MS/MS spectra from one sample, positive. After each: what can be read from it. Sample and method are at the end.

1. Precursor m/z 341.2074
323.197:999[C20H28NaO2+] 341.208:471[C20H30NaO3+ precursor] 163.075:459[C10H11O2+] 324.201:281 105.033:226[C7H5O+] 81.070:185[C6H9+] 95.086:175[C7H11+] 109.102:140 93.071:106[C7H9+] 107.087:100[C8H11+] 83.086:93[C6H11+] 67.055:86[C5H7+] 131.086:60[C10H11+] 121.102:57 85.029:57[C4H5O2+] 133.103:57 69.070:56[C5H9+] 79.055:51[C6H7+] 147.118:47[C11H15+] 57.070:44[C4H9+] 119.087:42 105.070:41[C8H9+]
What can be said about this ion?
Ion C20H30NaO3+, likely [M+Na]+ of C20H30O3; structure open. Estimated probability 0.78. Retention 5.3 min.

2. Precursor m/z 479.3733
165.091:999[C10H13O2+] 104.107:192 81.070:177[C6H9+] 95.085:175[C7H11+] 205.122:147[C13H17O2+] 69.070:143[C5H9+] 109.101:126[C8H13+] 425.341:117[C29H45O2+] 166.094:114 86.096:88 137.133:87[C10H17+] 123.117:86[C9H15+] 149.096:80[C10H13O+] 426.346:70 184.073:65 83.086:65[C6H11+] 191.106:59[C12H15O2+] 125.000:59 177.091:57[C11H13O2+] 97.101:55[C7H13+] 231.138:55[C15H19O2+] 339.289:52[C21H39O3+]
What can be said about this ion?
Tentatively Cc1c(C)c2c(c(C)c1O)CCC(C)(CCCC(C)CCCC(C)(O)CCC(O)C(C)(C)O)O2 or a related isomer (C29H50O5, [M+H]+). Class: Prenol lipids. Estimated probability 0.51. Retention 5.3 min.
Chance of each structure for C29H50O5 [M+H]+: Cc1c(C)c2c(c(C)c1O)CCC(C)(CCCC(C)CCCC(C)(O)CCC(O)C(C)(C)O)O2 0.11; CCC(O)C(O)CCC(C)(O)CCCC(C)CCCC1(C)CCc2c(C)c(O)c(C)c(C)c2O1 0.06; Cc1c(C)c2c(c(C)c1O)CCC(C)(CCCC(CO)CCCC(CO)CCCC(C)CO)O2 0.04; something else 0.79

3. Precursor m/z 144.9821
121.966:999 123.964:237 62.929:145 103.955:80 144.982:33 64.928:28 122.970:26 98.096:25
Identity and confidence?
Likely inorganic or metal-containing ion. Estimated probability 0.80. Retention 5.3 min.

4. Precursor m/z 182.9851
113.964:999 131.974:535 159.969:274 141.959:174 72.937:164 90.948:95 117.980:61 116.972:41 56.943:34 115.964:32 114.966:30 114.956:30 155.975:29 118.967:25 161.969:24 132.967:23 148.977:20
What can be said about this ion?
Likely inorganic or metal-containing ion. Estimated probability 0.80. Retention 5.3 min.

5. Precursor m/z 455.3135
149.096:999[C10H13O+] 83.049:342[C5H7O+] 409.309:335[C28H41O2+] 185.133:259[C14H17+] 437.314:196 55.055:186[C4H7+] 95.085:184[C7H11+] 187.148:175[C14H19+] 161.132:147[C12H17+] 109.101:137[C8H13+] 145.101:135[C11H13+] 205.159:133[C14H21O+] 59.061:132 119.086:131[C9H11+] 391.299:127[C28H39O+] 410.314:122 107.085:119[C8H11+] 199.148:118[C15H19+] 159.117:115[C12H15+] 121.101:112[C9H13+] 150.100:110 233.153:104[C15H21O2+]
What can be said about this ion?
Ion C29H43O4+, likely [M+H]+ of C29H42O4; structure open. Estimated probability 0.84. Retention 5.3 min.

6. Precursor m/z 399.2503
199.073:999[C6H16O5P+] 57.070:839[C4H9+ (*CCCC)] 101.096:489[C6H13O+ (*CCOCCCC)] 85.028:485[C4H5O2+] 83.086:457[C6H11+] 55.055:388[C4H7+] 299.161:380[C12H28O6P+ (*OP(=O)(OCCOCCCC)OCCOCCCC)] 95.085:289[C7H11+] 109.101:235[C8H13+] 81.070:230[C6H9+] 143.010:190[C2H8O5P+] 135.117:182[C10H15+] 365.282:166 98.984:158[H4O4P+] 147.117:155[C11H15+] 107.085:150[C8H11+] 161.132:149[C12H17+] 119.086:145[C9H11+] 123.117:145[C9H15+] 59.061:144 399.248:134[C18H40O7P+ precursor] 121.101:122[C9H13+]
What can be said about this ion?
[M+H]+ of C18H39O7P, probably Tri(butoxyethyl)phosphate, CCCCOCCOP(=O)(OCCOCCCC)OCCOCCCC. Estimated probability 0.85. Retention 5.3 min.
Chance of each structure for C18H39O7P [M+H]+: Tri(butoxyethyl)phosphate, CCCCOCCOP(=O)(OCCOCCCC)OCCOCCCC 0.85; something else 0.15

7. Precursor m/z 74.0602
74.060:999[C3H8NO+ precursor] 56.050:340[C3H6N+] 57.034:115[C3H5O+] 58.030:49[C2H4NO+] 57.045:33 55.055:15
Annotation?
Ion C3H8NO+, likely [M+H]+ of C3H7NO; structure open. Estimated probability 0.96. Retention 5.4 min.
Chance of each structure for C3H7NO [M+H]+: Aminoacetone, CC(=O)CN 0.42; Acetone oxime, CC(C)=NO 0.06; N-Methylacetamide, CNC(C)=O 0.03; 3-Aminopropanal, NCCC=O 0.03; something else 0.46

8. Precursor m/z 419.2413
197.081:999[C10H13O4+] 95.085:223[C7H11+] 81.070:198[C6H9+] 383.331:195 109.101:152[C8H13+] 198.084:117 123.117:110[C9H15+] 107.086:95[C8H11+] 401.340:88 93.070:76[C7H9+] 231.102:75[C14H15O3+] 69.070:71[C5H9+] 135.117:71[C10H15+] 133.101:68[C10H13+] 119.086:67[C9H11+] 151.114:65 161.132:63[C12H17+] 145.103:63 121.101:62[C9H13+] 159.117:62[C12H15+] 147.117:62[C11H15+] 237.112:61[C13H17O4+]
What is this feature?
Ion C24H35O6+, likely [M+H]+ of C24H34O6; structure open. Class: Prenol lipids. Estimated probability 0.73. Retention 5.4 min.

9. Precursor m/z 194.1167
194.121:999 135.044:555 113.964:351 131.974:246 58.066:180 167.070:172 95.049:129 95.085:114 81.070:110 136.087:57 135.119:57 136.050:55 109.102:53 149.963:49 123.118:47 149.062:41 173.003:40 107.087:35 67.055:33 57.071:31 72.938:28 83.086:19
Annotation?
Losses from the precursor: C3H9N to 135.044. Small ions: 95.085 C7H11+, 81.070 C6H9+, 67.055 C5H7+, 58.066 C3H8N+, 57.071 C4H9+. Retention 5.4 min.

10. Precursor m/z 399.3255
399.325:999[C27H43O2+ precursor] 95.085:550[C7H11+] 161.132:445[C12H17+] 135.117:433[C10H15+] 81.070:400[C6H9+] 215.179:370[C16H23+] 109.101:369[C8H13+] 147.117:358[C11H15+] 121.101:336[C9H13+] 175.148:332[C13H19+] 107.085:303[C8H11+] 149.132:292[C11H17+] 189.164:289[C14H21+] 133.101:248[C10H13+] 203.179:219[C15H23+] 119.085:207[C9H11+] 201.164:199[C15H21+] 243.210:173[C18H27+] 93.070:168[C7H9+] 163.148:167[C12H19+] 97.101:162[C7H13+] 83.086:161[C6H11+]
Which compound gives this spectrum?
Ion C27H43O2+, likely [M+H-2H2O]+ of C27H46O4; structure open. Class: Steroids and steroid derivatives. Estimated probability 0.75. Retention 5.4 min.
Chance of each structure: 3beta,7beta-Dihydroxy-5beta-cholestan-26-oic acid, CC(CCCC(C)C1CCC2C3C(O)CC4CC(O)CCC4(C)C3CCC12C)C(=O)O as [M+H-2H2O]+ 0.21; 3-hydroxy-5-cholestenoic acid, CC(CCCC(C)C1CCC2C3CC=C4CC(O)CCC4(C)C3CCC12C)C(=O)O as [M+H-H2O]+ 0.20; something else 0.59

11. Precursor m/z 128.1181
111.092:999[C6H11N2+] 86.006:567 70.065:454[C4H8N+] 85.040:332 85.076:277[C4H9N2+] 59.061:181[C2H7N2+] 84.081:165[C5H10N+] 111.968:159 84.044:125 128.118:122[C6H14N3+ precursor] 82.065:115[C5H8N+] 95.011:85 87.055:82 72.081:78[C4H10N+] 112.096:74 87.092:57[C4H11N2+] 85.007:56 83.060:55[C4H7N2+] 86.060:51 112.966:51 60.045:49 69.070:45[C5H9+]
Identity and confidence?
Ion C6H14N3+, likely [M+H]+ of C6H13N3; structure open. Estimated probability 0.80. Retention 5.4 min.

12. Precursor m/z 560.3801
103.039:999[C4H7O3+] 87.044:618[C4H7O2+] 131.070:348[C6H11O3+] 71.086:291[C5H11+] 89.060:232[C4H9O2+] 121.065:190[C8H9O+] 85.101:175[C6H13+] 175.097:164[C8H15O4+] 165.091:152[C10H13O2+] 291.231:148[C19H31O2+] 133.088:143 57.070:131[C4H9+] 247.205:118[C17H27O+] 135.081:112[C9H11O+] 285.169:105[C15H25O5+] 417.212:90[C20H33O9+] 147.066:80[C6H11O4+] 147.082:78 209.118:72[C12H17O3+] 104.107:61 447.346:59[C28H47O4+] 59.050:52[C3H7O+]
Annotation?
Tentatively CCCCCCCCCc1ccc(OCCOCCOCCOCCOCCOCCOCC(=O)O)cc1 or a related isomer (C29H50O9, [M+NH4]+). Estimated probability 0.52. Retention 5.4 min.
Chance of each structure for C29H50O9 [M+NH4]+: CCCCCCCCCc1ccc(OCCOCCOCCOCCOCCOCCOCC(=O)O)cc1 0.36; CCC(C)CCC(CC)c1ccc(OCCOCCOCCOCCOCCOCCOCC(=O)O)cc1 0.08; something else 0.56

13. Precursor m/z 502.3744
89.060:999 133.086:645 121.065:478[C8H9O+] 71.086:380[C5H11+] 359.206:361[C18H31O7+] 165.091:359[C10H13O2+] 291.231:252 85.101:230[C6H13+] 485.347:178[C27H49O7+] 57.070:177[C4H9+] 177.112:165 247.205:161[C17H27O+] 209.117:123[C12H17O3+] 461.264:107 87.044:90[C4H7O2+] 147.080:87[C10H11O+] 360.209:83 292.234:80 93.071:65[C7H9+] 486.358:62 90.064:50 122.070:49
Annotation?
Tentatively CCCCCCCCCc1ccc(OCCOCCOCCOCCOCCOCCO)cc1 or a related isomer (C27H48O7, [M+NH4]+). Class: Benzene and substituted derivatives. Estimated probability 0.51. Retention 5.5 min.
Chance of each structure for C27H48O7 [M+NH4]+: CCCCCCC(C)(C)c1ccc(OCCOCCOCCOCCOCCOCCO)cc1 0.21; CCCCCCCCCc1ccc(OCCOCCOCCOCCOCCOCCO)cc1 0.14; something else 0.65

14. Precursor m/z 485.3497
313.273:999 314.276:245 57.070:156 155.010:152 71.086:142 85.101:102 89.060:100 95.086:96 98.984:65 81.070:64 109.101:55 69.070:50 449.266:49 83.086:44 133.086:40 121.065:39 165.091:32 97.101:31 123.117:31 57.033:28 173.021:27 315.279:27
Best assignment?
Small ions: 109.101 C8H13+, 95.086 C7H11+, 89.060 C4H9O2+, 85.101 C6H13+, 81.070 C6H9+, 71.086 C5H11+, 57.070 C4H9+. Retention 5.5 min.

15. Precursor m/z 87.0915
87.092:999[C4H11N2+ precursor] 70.065:716[C4H8N+] 59.061:105[C2H7N2+] 70.942:65 58.066:61[C3H8N+] 60.045:46 71.069:33 69.070:16 74.998:16 71.049:15
Best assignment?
Tentatively Piperazine, C1CNCCN1 (C4H10N2, [M+H]+). Estimated probability 0.70. Retention 5.5 min.
Chance of each structure for C4H10N2 [M+H]+: Piperazine, C1CNCCN1 0.70; pyrrolidin-3-amine, NC1CCNC1 0.04; something else 0.26

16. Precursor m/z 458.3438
89.060:999 165.091:988[C10H13O2+] 315.180:864[C16H27O6+] 121.065:794[C8H9O+] 133.086:644 71.086:468[C5H11+] 85.101:274[C6H13+] 149.098:252 57.070:245[C4H9+] 441.322:223[C25H45O6+] 95.085:201[C7H11+] 316.189:197 209.117:196[C12H17O3+] 119.086:194[C9H11+] 291.231:184 109.101:179[C8H13+] 173.133:145[C13H17+] 247.205:143[C17H27O+] 81.070:134[C6H9+] 69.070:132[C5H9+] 447.348:132 121.103:124
Best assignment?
Tentatively CCCCCCCCCc1ccc(OCCOCCOCCOCCOCCO)cc1 or a related isomer (C25H44O6, [M+NH4]+). Class: Benzene and substituted derivatives. Estimated probability 0.51. Retention 5.5 min.
Chance of each structure for C25H44O6 [M+NH4]+: CCCCCCC(C)(C)c1ccc(OCCOCCOCCOCCOCCO)cc1 0.28; CCCCCCCCCc1ccc(OCCOCCOCCOCCOCCO)cc1 0.14; something else 0.58

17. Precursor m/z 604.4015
177.127:999[C12H17O+] 263.164:616[C16H23O3+] 87.044:588[C4H7O2+] 207.102:549[C12H15O3+] 103.039:224[C4H7O3+] 121.065:218[C8H9O+] 165.091:173[C10H13O2+] 178.133:125 264.168:105 163.075:98[C10H11O2+] 208.105:84 89.060:79[C4H9O2+] 71.086:77[C5H11+] 219.141:62 133.088:60 57.071:55[C4H9+] 85.102:49[C6H13+] 291.234:39 140.069:32 131.072:28 447.356:25 175.099:23
What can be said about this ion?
Tentative composition C31H58NO10+. A better scan would help confirm this. Estimated probability 0.60. Retention 5.5 min.
Chance of each structure for C31H54O10 [M+NH4]+: CCCCCCCCCc1ccc(OCCOCCOCCOCCOCCOCCOCCOCC(=O)O)cc1 0.27; CCC(C)CCC(CC)c1ccc(OCCOCCOCCOCCOCCOCCOCCOCC(=O)O)cc1 0.04; something else 0.69

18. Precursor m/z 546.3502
104.107:999[C5H14NO+] 487.280:323[C23H45NaO7P+] 86.096:159[C5H12N+] 146.982:153[C2H5NaO4P+] 546.352:103[C26H54NNaO7P+ precursor] 488.284:101 105.110:63 341.305:57[C21H41O3+] 184.073:37 89.060:33 71.086:29 133.086:29 57.070:25
Identity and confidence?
Ion C26H54NNaO7P+, likely [M+Na]+ of C26H54NO7P; structure open. Class: Glycerophospholipids. A better scan would help confirm this. Estimated probability 0.90. Retention 5.5 min.

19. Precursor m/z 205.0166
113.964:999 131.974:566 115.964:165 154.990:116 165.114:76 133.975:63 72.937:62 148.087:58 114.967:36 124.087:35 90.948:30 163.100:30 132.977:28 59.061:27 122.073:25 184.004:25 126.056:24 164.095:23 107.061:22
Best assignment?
Reads as iron adduct ion (FeC7H9N4+). Estimated probability 0.77. Retention 5.5 min.

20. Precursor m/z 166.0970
124.087:999[C6H10N3+] 125.082:772 166.097:402[C8H12N3O+ precursor] 120.081:297 109.076:258[C6H9N2+] 83.060:245[C4H7N2+] 150.102:184 148.087:171[C8H10N3+] 59.061:134[C2H7N2+] 125.071:123[C6H9N2O+] 107.060:121[C6H7N2+] 115.964:120 111.092:103[C6H11N2+] 122.071:99[C6H8N3+] 85.076:82[C4H9N2+] 126.103:80 126.066:77[C5H8N3O+] 123.092:77[C7H11N2+] 97.076:74[C5H9N2+] 84.044:70[C4H6NO+] 150.066:65[C7H8N3O+] 149.071:63[C8H9N2O+]
What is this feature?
Ion C8H12N3O+, likely [M+H]+ of C8H11N3O; structure open. Estimated probability 0.85. Retention 5.5 min.
Chance of each structure for C8H11N3O [M+H]+: N-(2,5-dimethylpyrimidin-4-yl)acetamide, CC(=O)Nc1nc(C)ncc1C (in silico) 0.09; CC(=O)Nc1cnc(C)nc1C (in silico) 0.04; CC(=O)Nc1nc(C)cnc1C (in silico) 0.04; something else 0.83

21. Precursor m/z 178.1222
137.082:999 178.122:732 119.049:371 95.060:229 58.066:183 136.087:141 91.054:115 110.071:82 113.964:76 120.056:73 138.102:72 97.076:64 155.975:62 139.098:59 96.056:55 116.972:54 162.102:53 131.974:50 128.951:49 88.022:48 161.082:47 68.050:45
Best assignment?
Ion formula C11H16NO+; adduct and structure open. A better scan would help confirm this. Retention 5.6 min.

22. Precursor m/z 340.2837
340.284:999[C20H38NO3+ precursor] 298.273:375[C18H36NO2+] 60.045:332[C2H6NO+] 69.070:199[C5H9+] 280.263:174[C18H34NO+] 83.086:174[C6H11+] 95.085:170[C7H11+] 81.070:151[C6H9+] 109.101:151[C8H13+] 97.101:148[C7H13+] 86.061:108[C4H8NO+] 299.277:102 142.161:90 57.070:78[C4H9+] 123.118:78 71.086:71[C5H11+] 103.086:68 263.236:67[C18H31O+] 111.118:65 133.103:62 67.055:61[C5H7+] 55.055:56[C4H7+]
Which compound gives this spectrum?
Ion C20H38NO3+, likely [M+H]+ of C20H37NO3; structure open. Class: Fatty Acyls. Estimated probability 0.80. Retention 5.6 min.

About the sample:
Species: Mus musculus
Acquired on: Q-Exactive
Preparation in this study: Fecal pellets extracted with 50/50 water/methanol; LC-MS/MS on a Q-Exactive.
Run details: material: feces; cage: 4; genotype: LDLR knockout; setting: On counter; medium: high-fat diet; treatment: room air control; time: collection 12; extract: 50/50 water/methanol; latitude and longitude as deposited: 32.84 N, 117.26 W; dose: 8 weeks
Data set: Mouse Fecal Metabolites
